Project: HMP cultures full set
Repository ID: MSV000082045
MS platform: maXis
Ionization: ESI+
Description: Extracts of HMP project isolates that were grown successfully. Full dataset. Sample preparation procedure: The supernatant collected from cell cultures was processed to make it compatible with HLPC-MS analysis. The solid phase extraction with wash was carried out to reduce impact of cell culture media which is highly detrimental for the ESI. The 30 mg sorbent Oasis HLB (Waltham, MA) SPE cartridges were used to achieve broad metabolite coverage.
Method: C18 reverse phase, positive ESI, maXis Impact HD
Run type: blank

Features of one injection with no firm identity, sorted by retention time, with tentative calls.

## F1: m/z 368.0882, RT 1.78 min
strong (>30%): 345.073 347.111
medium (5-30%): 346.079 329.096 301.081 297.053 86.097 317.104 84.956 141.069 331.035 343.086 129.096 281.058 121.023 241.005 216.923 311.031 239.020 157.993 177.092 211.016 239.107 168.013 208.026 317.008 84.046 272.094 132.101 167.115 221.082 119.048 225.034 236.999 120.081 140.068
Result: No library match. No formula scored well. Low-mass fragments fit 120.081 C8H10N+, 86.097 C5H12N+.

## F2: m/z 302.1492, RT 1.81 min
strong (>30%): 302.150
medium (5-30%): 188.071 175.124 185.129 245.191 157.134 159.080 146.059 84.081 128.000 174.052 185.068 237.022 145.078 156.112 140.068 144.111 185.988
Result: The ion is C16H20N3O3+. A better scan would help confirm this.

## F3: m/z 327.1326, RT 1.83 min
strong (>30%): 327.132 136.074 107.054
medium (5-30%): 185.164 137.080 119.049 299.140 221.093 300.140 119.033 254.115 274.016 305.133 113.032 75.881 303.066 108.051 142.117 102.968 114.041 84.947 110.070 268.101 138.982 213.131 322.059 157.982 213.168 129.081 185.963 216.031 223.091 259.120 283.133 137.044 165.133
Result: Best ion formula, uncertain: C18H19N2O4+. A better scan would help confirm this.
